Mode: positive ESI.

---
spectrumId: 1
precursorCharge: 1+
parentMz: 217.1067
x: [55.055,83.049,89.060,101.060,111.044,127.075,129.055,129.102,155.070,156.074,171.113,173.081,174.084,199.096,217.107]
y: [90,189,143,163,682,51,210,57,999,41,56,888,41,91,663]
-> [M+H]+ of C10H16O5; best candidate, uncertain: Lactone G (AA-DEG), O=C1CCCCC(=O)OCCOCCO1. Confidence 0.62. tR 2.6 min.
Fragment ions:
55.055 C4H7+
83.049 C5H7O+
89.060 C4H9O2+
101.060 C5H9O2+
111.044 C6H7O2+
127.075 C7H11O2+
129.055 C6H9O3+
155.070 C8H11O3+
173.081 C8H13O4+
199.096 C10H15O4+
217.107 C10H17O5+ precursor
Chance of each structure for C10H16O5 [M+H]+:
Lactone G (AA-DEG), O=C1CCCCC(=O)OCCOCCO1 0.62
other 0.38

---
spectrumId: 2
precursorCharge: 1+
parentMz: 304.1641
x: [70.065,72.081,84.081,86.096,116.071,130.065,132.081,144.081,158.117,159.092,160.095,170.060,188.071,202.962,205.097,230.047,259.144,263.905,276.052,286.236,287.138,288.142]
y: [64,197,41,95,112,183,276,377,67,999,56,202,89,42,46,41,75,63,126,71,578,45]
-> [M+H]+ of C16H21N3O3; probably tryptophylvaline, CC(C)C(NC(=O)C(N)Cc1c[nH]c2ccccc12)C(=O)O or a near isomer. Confidence 0.73. tR 2.5 min.
Fragment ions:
70.065 C4H8N+
72.081 C4H10N+
84.081 C5H10N+
86.096 C5H12N+
116.071 C5H10NO2+
130.065 C9H8N+
132.081 C9H10N+
144.081 C10H10N+
158.117 C8H16NO2+
159.092 C10H11N2+
170.060 C11H8NO+
188.071 C11H10NO2+
205.097 C11H13N2O2+
259.144 C15H19N2O2+
287.138 C16H19N2O3+
Chance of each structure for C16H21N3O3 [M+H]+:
tryptophylvaline, CC(C)C(NC(=O)C(N)Cc1c[nH]c2ccccc12)C(=O)O 0.73
other 0.27

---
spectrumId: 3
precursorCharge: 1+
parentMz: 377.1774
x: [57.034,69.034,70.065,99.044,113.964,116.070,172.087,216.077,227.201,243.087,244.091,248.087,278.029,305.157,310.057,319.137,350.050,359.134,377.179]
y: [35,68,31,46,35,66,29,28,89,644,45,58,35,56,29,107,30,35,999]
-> Composition C15H30NaO9+; not identified further. This scan alone may not settle the call. tR 2.5 min.

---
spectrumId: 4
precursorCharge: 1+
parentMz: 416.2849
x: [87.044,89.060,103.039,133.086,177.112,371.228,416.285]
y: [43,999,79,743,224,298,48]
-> Ion C18H42NO9+, likely [M+NH4]+ of C18H38O9; structure open. Confidence 0.84. tR 2.3 min.
Fragment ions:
87.044 C4H7O2+
89.060 C4H9O2+
103.039 C4H7O3+
177.112 C8H17O4+
371.228 C16H35O9+
416.285 C18H42NO9+ precursor
Chance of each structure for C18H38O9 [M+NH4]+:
3,6,9,12,15,18,21,24-octaoxahexacosan-1-ol, CCOCCOCCOCCOCCOCCOCCOCCOCCO 0.41
other 0.59

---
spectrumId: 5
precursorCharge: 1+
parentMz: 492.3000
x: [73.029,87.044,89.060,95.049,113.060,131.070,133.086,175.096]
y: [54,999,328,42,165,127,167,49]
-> Tentatively OCCOCCOCCOCCOCCOOCCOCCOCCOCCOCCO or a related isomer (C20H42O12, [M+NH4]+). Class: Organooxygen compounds. Confidence 0.52. tR 2.6 min.
Fragment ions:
73.029 C3H5O2+
87.044 C4H7O2+
89.060 C4H9O2+
95.049 C6H7O+
113.060 C6H9O2+
131.070 C6H11O3+
175.096 C8H15O4+
Chance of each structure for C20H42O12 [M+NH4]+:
OCCOCCOCCOCCOCCOOCCOCCOCCOCCOCCO 0.20
other 0.80

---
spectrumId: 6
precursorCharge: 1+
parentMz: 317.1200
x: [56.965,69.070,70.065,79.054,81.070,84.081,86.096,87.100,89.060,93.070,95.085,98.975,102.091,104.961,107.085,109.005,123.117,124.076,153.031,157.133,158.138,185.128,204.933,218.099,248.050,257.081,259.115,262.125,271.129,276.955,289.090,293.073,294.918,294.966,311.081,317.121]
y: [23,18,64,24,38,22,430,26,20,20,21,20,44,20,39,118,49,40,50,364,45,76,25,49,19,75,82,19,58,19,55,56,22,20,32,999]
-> Precursor loses C2H4 to 289.090. By mass alone: 123.117 C9H15+, 107.085 C8H11+, 102.091 C5H12NO+, 86.096 C5H12N+, 84.081 C5H10N+, 81.070 C6H9+, 79.054 C6H7+, 70.065 C4H8N+. Commonly read as 86.096 (leucine or isoleucine immonium), though other structures fit. Formula: undetermined. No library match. tR 2.7 min.

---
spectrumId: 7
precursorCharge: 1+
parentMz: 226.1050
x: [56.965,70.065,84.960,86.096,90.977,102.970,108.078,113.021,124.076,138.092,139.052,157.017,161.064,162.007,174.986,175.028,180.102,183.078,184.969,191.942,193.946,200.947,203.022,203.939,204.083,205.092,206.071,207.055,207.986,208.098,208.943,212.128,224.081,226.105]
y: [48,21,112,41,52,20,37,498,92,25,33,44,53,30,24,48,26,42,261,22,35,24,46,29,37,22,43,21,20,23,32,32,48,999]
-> Best ion formula, uncertain: C9H17NNaO4+. Confidence 0.59. tR 2.5 min.
Fragment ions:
70.065 C4H8N+
86.096 C5H12N+
108.078 C5H11NNa+
113.021 C3H6NaO3+
124.076 C7H10NO+
138.092 C8H12NO+
226.105 C9H17NNaO4+ precursor

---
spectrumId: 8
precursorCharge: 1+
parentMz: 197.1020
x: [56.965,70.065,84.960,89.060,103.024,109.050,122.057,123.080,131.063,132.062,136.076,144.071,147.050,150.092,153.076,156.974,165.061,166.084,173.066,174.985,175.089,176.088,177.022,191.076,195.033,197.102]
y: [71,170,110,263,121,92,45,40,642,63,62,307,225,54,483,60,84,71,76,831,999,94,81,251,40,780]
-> By mass alone: 153.076 C5H13O5+, 109.050 C3H9O4+, 89.060 C4H9O2+, 70.065 C4H8N+. Commonly read as 89.060 (polyethylene glycol unit), 70.065 (proline immonium), though other structures fit. Formula: undetermined. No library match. tR 2.4 min.

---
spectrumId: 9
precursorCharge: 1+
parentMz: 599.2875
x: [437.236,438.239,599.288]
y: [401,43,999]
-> Ion C24H48NaO15+, likely [M+Na]+ of C24H48O15; structure open. Another ion of the same compound would help confirm this. Confidence 0.92. tR 2.4 min.
Fragment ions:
437.236 C18H38NaO10+
599.288 C24H48NaO15+ precursor

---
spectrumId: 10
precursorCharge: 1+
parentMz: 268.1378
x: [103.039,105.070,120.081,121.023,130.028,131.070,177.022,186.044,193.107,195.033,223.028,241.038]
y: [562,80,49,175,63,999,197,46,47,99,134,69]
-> Ion C10H22NO7+, likely [M+NH4]+ of C10H18O7; structure open. Class: Carboxylic acids and derivatives. Confidence 0.78. tR 2.3 min.
Fragment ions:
103.039 C4H7O3+
105.070 C8H9+
131.070 C6H11O3+
193.107 C8H17O5+

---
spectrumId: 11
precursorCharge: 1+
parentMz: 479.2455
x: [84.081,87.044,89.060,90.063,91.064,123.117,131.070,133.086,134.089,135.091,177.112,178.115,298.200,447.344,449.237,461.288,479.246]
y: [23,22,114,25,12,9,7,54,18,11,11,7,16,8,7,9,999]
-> By mass alone: 131.070 C6H11O3+, 123.117 C9H15+, 89.060 C4H9O2+, 87.044 C4H7O2+, 84.081 C5H10N+. Commonly read as 89.060 (polyethylene glycol unit), 84.081 (lysine or pipecolate immonium), though other structures fit. Formula: undetermined. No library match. tR 2.7 min.

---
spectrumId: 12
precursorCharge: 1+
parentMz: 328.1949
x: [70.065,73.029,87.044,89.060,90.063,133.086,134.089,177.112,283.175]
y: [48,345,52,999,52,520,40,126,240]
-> [M+NH4]+ of C13H26O8, probably O=COCCOCCOCCOCCOCCOCCO. Confidence 0.75. tR 2.4 min.
Fragment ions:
73.029 C3H5O2+
87.044 C4H7O2+
89.060 C4H9O2+ (piece *CCOCCO)
177.112 C8H17O4+ (piece *CCOCCOCCOCCO)
283.175 C12H27O7+
Chance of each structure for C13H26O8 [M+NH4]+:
O=COCCOCCOCCOCCOCCOCCO 0.75
other 0.25

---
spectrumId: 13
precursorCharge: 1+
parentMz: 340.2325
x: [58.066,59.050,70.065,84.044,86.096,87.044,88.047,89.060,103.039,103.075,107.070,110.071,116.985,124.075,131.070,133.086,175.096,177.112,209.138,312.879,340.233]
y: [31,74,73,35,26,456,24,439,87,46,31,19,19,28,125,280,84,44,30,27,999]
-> Best ion formula, uncertain: C15H34NO7+. Another ion of the same compound would help confirm this. Confidence 0.78. tR 2.5 min.
Fragment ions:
58.066 C3H8N+
59.050 C3H7O+
70.065 C4H8N+
84.044 C4H6NO+
86.096 C5H12N+
87.044 C4H7O2+
89.060 C4H9O2+
103.039 C4H7O3+
103.075 C5H11O2+
107.070 C4H11O3+
124.075 C7H10NO+
131.070 C6H11O3+
175.096 C8H15O4+
177.112 C8H17O4+
209.138 C9H21O5+
340.233 C15H34NO7+ precursor

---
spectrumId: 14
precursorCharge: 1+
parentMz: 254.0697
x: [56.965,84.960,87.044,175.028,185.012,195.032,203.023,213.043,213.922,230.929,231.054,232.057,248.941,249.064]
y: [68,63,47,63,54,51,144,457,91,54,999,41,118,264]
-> Reads as metal adduct ion. Confidence 0.53. tR 2.7 min.

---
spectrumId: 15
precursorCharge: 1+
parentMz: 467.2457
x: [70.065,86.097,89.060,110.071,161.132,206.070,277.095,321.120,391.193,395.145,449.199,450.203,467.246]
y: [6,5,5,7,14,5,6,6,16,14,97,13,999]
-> Composition C19H40NaO11+; not identified further. Another ion of the same compound would help confirm this. tR 2.5 min.

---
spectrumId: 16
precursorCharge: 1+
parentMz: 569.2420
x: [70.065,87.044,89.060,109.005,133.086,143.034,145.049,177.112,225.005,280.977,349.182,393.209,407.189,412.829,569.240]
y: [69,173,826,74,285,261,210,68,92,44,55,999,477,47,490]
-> Precursor loses C6H10O5 to 407.189, C6H8O6 to 393.209. By mass alone: 143.034 C6H7O4+, 89.060 C4H9O2+, 87.044 C4H7O2+, 70.065 C4H8N+. Commonly read as 89.060 (polyethylene glycol unit), though other structures fit. Formula: undetermined. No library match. tR 2.3 min.

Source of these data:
Species: Homo sapiens
MS platform: Q Exactive
Study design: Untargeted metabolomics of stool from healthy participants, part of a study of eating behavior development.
Material: stool
Method: C18 RP-UHPLC, Q Exactive, positive mode
Clinical group: healthy
Extract: ethanol-water (9:1)
Project: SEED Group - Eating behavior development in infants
